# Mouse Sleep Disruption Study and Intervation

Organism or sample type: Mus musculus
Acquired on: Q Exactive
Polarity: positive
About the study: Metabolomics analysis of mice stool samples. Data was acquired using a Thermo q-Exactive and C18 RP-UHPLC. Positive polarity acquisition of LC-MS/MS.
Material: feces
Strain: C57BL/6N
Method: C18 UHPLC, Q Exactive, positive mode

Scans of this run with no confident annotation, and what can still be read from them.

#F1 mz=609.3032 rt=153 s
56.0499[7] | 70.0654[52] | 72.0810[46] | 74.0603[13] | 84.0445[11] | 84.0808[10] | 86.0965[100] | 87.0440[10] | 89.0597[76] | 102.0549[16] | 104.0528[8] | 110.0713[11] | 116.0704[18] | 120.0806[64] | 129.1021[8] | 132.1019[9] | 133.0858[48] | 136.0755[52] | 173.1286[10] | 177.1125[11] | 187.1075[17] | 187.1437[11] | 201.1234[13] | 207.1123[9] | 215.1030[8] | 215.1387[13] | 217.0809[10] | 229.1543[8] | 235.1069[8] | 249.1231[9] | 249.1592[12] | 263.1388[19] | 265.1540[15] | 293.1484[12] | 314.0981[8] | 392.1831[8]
Fragments with one fitting formula: 133.0858 C6H13O3+, 132.1019 C6H14NO2+, 116.0704 C5H10NO2+, 102.0549 C4H8NO2+, 89.0597 C4H9O2+, 87.0440 C4H7O2+, 86.0965 C5H12N+, 84.0808 C5H10N+, 84.0445 C4H6NO+, 74.0603 C3H8NO+, 72.0810 C4H10N+, 70.0654 C4H8N+, 56.0499 C3H6N+. No formula scored well. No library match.

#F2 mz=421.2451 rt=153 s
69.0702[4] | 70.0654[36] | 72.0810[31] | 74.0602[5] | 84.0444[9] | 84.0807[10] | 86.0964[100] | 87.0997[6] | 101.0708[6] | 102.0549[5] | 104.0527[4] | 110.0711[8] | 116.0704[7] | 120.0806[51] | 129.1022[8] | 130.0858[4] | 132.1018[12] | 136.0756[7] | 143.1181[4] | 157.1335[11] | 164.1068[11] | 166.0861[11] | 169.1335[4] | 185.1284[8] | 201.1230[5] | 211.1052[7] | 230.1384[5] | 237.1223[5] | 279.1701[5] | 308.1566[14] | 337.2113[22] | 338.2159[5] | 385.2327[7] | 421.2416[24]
Fragments with one fitting formula: 164.1068 C10H14NO+, 157.1335 C8H17N2O+, 132.1018 C6H14NO2+, 116.0704 C5H10NO2+, 110.0711 C5H8N3+, 101.0708 C4H9N2O+, 86.0964 C5H12N+, 84.0807 C5H10N+, 84.0444 C4H6NO+, 72.0810 C4H10N+, 70.0654 C4H8N+. No formula scored well. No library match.

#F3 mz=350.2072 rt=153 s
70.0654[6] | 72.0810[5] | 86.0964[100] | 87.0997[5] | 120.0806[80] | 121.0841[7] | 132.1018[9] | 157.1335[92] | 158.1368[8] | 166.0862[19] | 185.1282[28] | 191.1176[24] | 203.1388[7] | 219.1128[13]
C18H28N3O4+; most likely C18H27N3O4 as [M+H]+. No structure assigned. Likely class: Polypeptides.
Assigned peaks: 219.1128 C12H15N2O2+ (loss of C6H13NO2); 203.1388 C9H19N2O3+ (loss of C9H9NO); 191.1176 C11H15N2O+ (loss of C7H13NO3); 185.1282 C9H17N2O2+ (loss of C9H11NO2); 166.0862 C9H12NO2+ (loss of C9H16N2O2); 157.1335 C8H17N2O+ (loss of C10H11NO3); 132.1018 C6H14NO2+; 86.0964 C5H12N+; 72.0810 C4H10N+; 70.0654 C4H8N+
Possible structures for C18H27N3O4 [M+H]+ (probability): 0.08 Ala-Ile-Phe, CCC(C)C(NC(=O)C(C)N)C(=O)NC(Cc1ccccc1)C(=O)O; 0.05 Leu-Ala-Phe, CC(C)CC(N)C(=O)NC(C)C(=O)NC(Cc1ccccc1)C(=O)O; 0.87 something else

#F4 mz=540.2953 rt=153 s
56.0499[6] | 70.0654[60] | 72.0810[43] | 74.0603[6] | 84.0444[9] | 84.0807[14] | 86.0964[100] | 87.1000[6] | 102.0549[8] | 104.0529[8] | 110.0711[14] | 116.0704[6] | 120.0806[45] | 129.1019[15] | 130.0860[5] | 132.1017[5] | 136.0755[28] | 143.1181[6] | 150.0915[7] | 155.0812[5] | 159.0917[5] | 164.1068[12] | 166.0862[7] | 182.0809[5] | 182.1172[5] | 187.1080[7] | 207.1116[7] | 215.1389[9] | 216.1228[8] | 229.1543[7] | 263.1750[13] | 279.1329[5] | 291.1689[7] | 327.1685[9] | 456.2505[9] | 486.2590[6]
Fragments with one fitting formula: 164.1068 C10H14NO+, 159.0917 C10H11N2+, 150.0915 C9H12NO+, 143.1181 C7H15N2O+, 132.1017 C6H14NO2+, 116.0704 C5H10NO2+, 110.0711 C5H8N3+, 102.0549 C4H8NO2+, 86.0964 C5H12N+, 84.0807 C5H10N+, 84.0444 C4H6NO+, 74.0603 C3H8NO+, 72.0810 C4H10N+, 70.0654 C4H8N+, 56.0499 C3H6N+. No formula scored well. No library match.

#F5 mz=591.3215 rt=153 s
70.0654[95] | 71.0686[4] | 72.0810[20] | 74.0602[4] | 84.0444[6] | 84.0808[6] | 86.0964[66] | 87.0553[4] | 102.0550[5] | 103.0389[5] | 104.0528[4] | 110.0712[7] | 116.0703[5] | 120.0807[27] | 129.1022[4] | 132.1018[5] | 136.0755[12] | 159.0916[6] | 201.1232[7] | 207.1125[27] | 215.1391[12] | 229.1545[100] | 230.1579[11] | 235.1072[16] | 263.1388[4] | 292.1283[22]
Best ion formula, uncertain: C26H47N4O11+. A better scan would help confirm this.
Assigned peaks: 292.1283 C14H18N3O4+; 263.1388 C14H19N2O3+; 235.1072 C12H15N2O3+; 229.1545 C11H21N2O3+; 215.1391 C10H19N2O3+; 207.1125 C11H15N2O2+; 201.1232 C9H17N2O3+; 159.0916 C10H11N2+; 132.1018 C6H14NO2+; 116.0703 C5H10NO2+; 110.0712 C5H8N3+; 103.0389 C4H7O3+; 102.0550 C4H8NO2+; 87.0553 C3H7N2O+; 86.0964 C5H12N+; 84.0808 C5H10N+; 84.0444 C4H6NO+; 74.0602 C3H8NO+; 72.0810 C4H10N+; 70.0654 C4H8N+

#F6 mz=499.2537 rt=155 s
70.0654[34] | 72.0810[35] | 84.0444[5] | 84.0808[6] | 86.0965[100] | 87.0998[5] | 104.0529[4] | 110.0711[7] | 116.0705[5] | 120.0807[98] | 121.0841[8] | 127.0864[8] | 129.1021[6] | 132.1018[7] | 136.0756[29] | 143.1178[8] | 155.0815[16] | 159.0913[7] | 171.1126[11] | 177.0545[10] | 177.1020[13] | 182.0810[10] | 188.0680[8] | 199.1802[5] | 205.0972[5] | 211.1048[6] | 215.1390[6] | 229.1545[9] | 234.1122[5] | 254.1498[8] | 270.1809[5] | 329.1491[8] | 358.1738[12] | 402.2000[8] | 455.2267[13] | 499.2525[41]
C24H36N4NaO6+; most likely C24H36N4O6 as [M+Na]+. No structure assigned. A better scan would help confirm this.
Assigned peaks: 499.2525 C24H36N4NaO6+ precursor; 358.1738 C17H25N3NaO4+ (loss of C7H11NO2); 329.1491 C18H21N2O4+ (loss of C6H15N2NaO2); 270.1809 C13H24N3O3+; 254.1498 C12H20N3O3+; 234.1122 C13H16NO3+; 229.1545 C11H21N2O3+; 215.1390 C10H19N2O3+; 211.1048 C8H16N2NaO3+; 205.0972 C11H13N2O2+; 199.1802 C11H23N2O+; 188.0680 C9H11NNaO2+; 182.0810 C9H12NO3+; 177.1020 C10H13N2O+; 177.0545 C10H9O3+; 171.1126 C8H15N2O2+; 159.0913 C10H11N2+; 155.0815 C7H11N2O2+; 143.1178 C7H15N2O+; 132.1018 C6H14NO2+; 127.0864 C6H11N2O+; 116.0705 C5H10NO2+; 110.0711 C5H8N3+; 86.0965 C5H12N+; 84.0808 C5H10N+; 84.0444 C4H6NO+; 72.0810 C4H10N+; 70.0654 C4H8N+
Possible structures for C24H36N4O6 [M+Na]+ (probability): 0.08 CCC(C)C(N)C(=O)NC(C(=O)NC(Cc1ccccc1)C(=O)N1CCCC1C(=O)O)C(C)O (in silico); 0.03 CCC(C)C(NC(=O)C(N)C(C)O)C(=O)NC(Cc1ccccc1)C(=O)N1CCCC1C(=O)O (in silico); 0.89 something else

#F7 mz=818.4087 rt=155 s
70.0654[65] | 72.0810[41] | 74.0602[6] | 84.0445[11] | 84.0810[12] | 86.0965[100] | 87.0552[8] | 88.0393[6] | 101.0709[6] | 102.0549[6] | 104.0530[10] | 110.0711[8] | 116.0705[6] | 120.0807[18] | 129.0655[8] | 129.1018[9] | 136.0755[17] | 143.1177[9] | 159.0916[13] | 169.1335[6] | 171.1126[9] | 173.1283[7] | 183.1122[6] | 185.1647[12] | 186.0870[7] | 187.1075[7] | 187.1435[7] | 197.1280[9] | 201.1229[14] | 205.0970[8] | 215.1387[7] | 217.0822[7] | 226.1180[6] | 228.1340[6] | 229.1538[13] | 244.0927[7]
Fragments with one fitting formula: 173.1283 C8H17N2O2+, 169.1335 C9H17N2O+, 159.0916 C10H11N2+, 143.1177 C7H15N2O+, 129.0655 C5H9N2O2+, 116.0705 C5H10NO2+, 110.0711 C5H8N3+, 102.0549 C4H8NO2+, 101.0709 C4H9N2O+, 88.0393 C3H6NO2+, 87.0552 C3H7N2O+, 86.0965 C5H12N+, 84.0810 C5H10N+, 84.0445 C4H6NO+, 74.0602 C3H8NO+, 72.0810 C4H10N+, 70.0654 C4H8N+. No formula scored well. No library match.

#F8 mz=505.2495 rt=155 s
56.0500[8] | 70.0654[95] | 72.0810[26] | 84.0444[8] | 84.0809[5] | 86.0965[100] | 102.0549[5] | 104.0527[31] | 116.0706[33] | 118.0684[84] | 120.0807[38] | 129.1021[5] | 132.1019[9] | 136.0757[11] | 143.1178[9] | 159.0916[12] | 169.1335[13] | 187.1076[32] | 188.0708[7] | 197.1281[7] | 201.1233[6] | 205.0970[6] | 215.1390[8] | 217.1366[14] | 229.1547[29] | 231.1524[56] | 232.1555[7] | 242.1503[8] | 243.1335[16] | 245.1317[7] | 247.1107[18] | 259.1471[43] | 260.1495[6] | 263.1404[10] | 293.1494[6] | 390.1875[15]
C22H41N4O5S2+; most likely C22H40N4O5S2 as [M+H]+. No structure assigned. Likely class: Carboxylic acids and derivatives. A better scan would help confirm this.
Assigned peaks: 390.1875 C17H32N3O3S2+ (loss of C5H9NO2); 293.1494 C15H21N2O4+; 263.1404 C17H17N3+•; 243.1335 C11H19N2O4+; 242.1503 C11H20N3O3+; 231.1524 C11H23N2OS+; 229.1547 C11H21N2O3+; 217.1366 C10H21N2OS+; 215.1390 C10H19N2O3+; 205.0970 C11H13N2O2+; 201.1233 C9H17N2O3+; 197.1281 C10H17N2O2+; 188.0708 C11H10NO2+; 187.1076 C8H15N2O3+; 169.1335 C9H17N2O+; 159.0916 C10H11N2+; 143.1178 C7H15N2O+; 132.1019 C6H14NO2+; 118.0684 C5H12NS+; 116.0706 C5H10NO2+; 104.0527 C4H10NS+; 102.0549 C4H8NO2+; 86.0965 C5H12N+; 84.0809 C5H10N+; 84.0444 C4H6NO+; 72.0810 C4H10N+; 70.0654 C4H8N+; 56.0500 C3H6N+

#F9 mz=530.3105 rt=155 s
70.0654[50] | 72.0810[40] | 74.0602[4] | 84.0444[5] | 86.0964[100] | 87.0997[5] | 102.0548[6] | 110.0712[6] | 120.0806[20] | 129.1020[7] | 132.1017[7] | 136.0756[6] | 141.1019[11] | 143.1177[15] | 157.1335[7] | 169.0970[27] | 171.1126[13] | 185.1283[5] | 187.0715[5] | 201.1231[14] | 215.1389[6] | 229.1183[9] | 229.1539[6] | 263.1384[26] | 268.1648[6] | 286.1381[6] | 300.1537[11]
Fragments with one fitting formula: 169.0970 C8H13N2O2+, 157.1335 C8H17N2O+, 143.1177 C7H15N2O+, 132.1017 C6H14NO2+, 110.0712 C5H8N3+, 102.0548 C4H8NO2+, 86.0964 C5H12N+, 72.0810 C4H10N+, 70.0654 C4H8N+. No formula scored well. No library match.

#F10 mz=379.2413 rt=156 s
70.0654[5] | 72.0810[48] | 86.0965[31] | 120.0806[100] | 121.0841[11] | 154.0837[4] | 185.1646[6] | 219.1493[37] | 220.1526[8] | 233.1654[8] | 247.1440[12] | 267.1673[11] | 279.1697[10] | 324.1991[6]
Tentatively Val-Ile-Phe, CCC(C)C(NC(=O)C(N)C(C)C)C(=O)NC(Cc1ccccc1)C(=O)O or a related isomer (C20H31N3O4, [M+H]+). Likely class: Polypeptides. What was isolated is the M+1 isotope of that ion.

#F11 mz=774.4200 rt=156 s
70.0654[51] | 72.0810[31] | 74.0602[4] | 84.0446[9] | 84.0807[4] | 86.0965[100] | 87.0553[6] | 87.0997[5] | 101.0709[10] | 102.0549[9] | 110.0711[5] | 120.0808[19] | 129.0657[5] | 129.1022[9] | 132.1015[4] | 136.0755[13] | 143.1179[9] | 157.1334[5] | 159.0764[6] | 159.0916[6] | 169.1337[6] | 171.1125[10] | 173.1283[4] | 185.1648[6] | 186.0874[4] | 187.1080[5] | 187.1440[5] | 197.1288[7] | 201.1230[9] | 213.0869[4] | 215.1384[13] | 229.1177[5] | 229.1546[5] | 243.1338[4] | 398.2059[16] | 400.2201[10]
Fragments with one fitting formula: 169.1337 C9H17N2O+, 159.0916 C10H11N2+, 159.0764 C6H11N2O3+, 157.1334 C8H17N2O+, 143.1179 C7H15N2O+, 102.0549 C4H8NO2+, 101.0709 C4H9N2O+, 87.0553 C3H7N2O+, 86.0965 C5H12N+, 84.0446 C4H6NO+, 72.0810 C4H10N+, 70.0654 C4H8N+. No formula scored well. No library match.

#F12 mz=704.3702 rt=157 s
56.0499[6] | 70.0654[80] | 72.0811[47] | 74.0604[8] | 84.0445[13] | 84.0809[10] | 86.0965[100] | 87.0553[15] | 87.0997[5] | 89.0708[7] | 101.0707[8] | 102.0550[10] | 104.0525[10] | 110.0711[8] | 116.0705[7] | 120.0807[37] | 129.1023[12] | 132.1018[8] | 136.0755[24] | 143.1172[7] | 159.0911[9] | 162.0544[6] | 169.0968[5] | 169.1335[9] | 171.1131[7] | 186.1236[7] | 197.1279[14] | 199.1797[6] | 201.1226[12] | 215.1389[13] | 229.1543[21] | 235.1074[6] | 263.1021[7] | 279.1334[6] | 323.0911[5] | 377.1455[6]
Fragments with one fitting formula: 169.1335 C9H17N2O+, 159.0911 C10H11N2+, 132.1018 C6H14NO2+, 116.0705 C5H10NO2+, 110.0711 C5H8N3+, 102.0550 C4H8NO2+, 101.0707 C4H9N2O+, 89.0708 C3H9N2O+, 87.0553 C3H7N2O+, 86.0965 C5H12N+, 84.0809 C5H10N+, 84.0445 C4H6NO+, 74.0604 C3H8NO+, 72.0811 C4H10N+, 70.0654 C4H8N+, 56.0499 C3H6N+. No formula scored well. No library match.

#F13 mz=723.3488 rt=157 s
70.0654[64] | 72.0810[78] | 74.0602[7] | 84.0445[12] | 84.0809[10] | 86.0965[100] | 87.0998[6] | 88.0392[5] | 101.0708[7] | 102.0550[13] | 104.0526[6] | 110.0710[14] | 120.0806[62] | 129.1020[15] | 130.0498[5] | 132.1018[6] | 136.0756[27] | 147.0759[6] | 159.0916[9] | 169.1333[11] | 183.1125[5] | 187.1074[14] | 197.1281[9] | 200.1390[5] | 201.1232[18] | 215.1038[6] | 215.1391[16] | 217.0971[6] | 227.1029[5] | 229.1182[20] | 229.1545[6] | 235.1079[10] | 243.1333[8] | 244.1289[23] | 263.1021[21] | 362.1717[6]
Fragments with one fitting formula: 159.0916 C10H11N2+, 147.0759 C5H11N2O3+, 132.1018 C6H14NO2+, 130.0498 C5H8NO3+, 110.0710 C5H8N3+, 102.0550 C4H8NO2+, 101.0708 C4H9N2O+, 88.0392 C3H6NO2+, 86.0965 C5H12N+, 84.0809 C5H10N+, 84.0445 C4H6NO+, 74.0602 C3H8NO+, 72.0810 C4H10N+, 70.0654 C4H8N+. No formula scored well. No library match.

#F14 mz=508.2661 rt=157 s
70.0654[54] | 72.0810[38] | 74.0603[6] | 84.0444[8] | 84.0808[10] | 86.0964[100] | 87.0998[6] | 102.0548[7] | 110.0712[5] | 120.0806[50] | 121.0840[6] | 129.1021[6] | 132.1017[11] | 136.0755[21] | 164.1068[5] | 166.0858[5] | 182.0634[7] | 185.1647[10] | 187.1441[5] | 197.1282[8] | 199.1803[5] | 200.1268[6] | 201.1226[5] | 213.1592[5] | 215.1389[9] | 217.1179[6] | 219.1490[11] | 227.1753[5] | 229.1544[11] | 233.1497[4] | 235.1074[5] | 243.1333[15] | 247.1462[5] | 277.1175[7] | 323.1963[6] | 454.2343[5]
Fragments with one fitting formula: 132.1017 C6H14NO2+, 102.0548 C4H8NO2+, 86.0964 C5H12N+, 84.0808 C5H10N+, 84.0444 C4H6NO+, 74.0603 C3H8NO+, 72.0810 C4H10N+, 70.0654 C4H8N+. No formula scored well. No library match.

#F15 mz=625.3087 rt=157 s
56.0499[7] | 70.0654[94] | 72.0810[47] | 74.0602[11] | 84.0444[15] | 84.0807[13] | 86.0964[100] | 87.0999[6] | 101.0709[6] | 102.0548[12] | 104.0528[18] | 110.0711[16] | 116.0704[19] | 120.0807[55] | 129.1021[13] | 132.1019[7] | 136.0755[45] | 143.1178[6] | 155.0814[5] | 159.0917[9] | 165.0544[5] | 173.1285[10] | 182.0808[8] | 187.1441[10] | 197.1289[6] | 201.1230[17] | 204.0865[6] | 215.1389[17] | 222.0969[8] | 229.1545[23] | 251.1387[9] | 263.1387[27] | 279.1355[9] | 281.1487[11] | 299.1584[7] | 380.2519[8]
C29H45N4O11+; most likely C29H44N4O11 as [M+H]+. No structure assigned.
Assigned peaks: 299.1584 C14H23N2O5+; 281.1487 C14H21N2O4+; 263.1387 C14H19N2O3+; 251.1387 C13H19N2O3+; 229.1545 C11H21N2O3+; 222.0969 C8H16NO6+; 215.1389 C10H19N2O3+; 204.0865 C8H14NO5+; 201.1230 C9H17N2O3+; 197.1289 C10H17N2O2+; 187.1441 C9H19N2O2+; 182.0808 C9H12NO3+; 173.1285 C8H17N2O2+; 165.0544 C9H9O3+; 159.0917 C10H11N2+; 155.0814 C7H11N2O2+; 143.1178 C7H15N2O+; 132.1019 C6H14NO2+; 116.0704 C5H10NO2+; 110.0711 C5H8N3+; 102.0548 C4H8NO2+; 101.0709 C4H9N2O+; 86.0964 C5H12N+; 84.0807 C5H10N+; 84.0444 C4H6NO+; 74.0602 C3H8NO+; 72.0810 C4H10N+; 70.0654 C4H8N+; 56.0499 C3H6N+
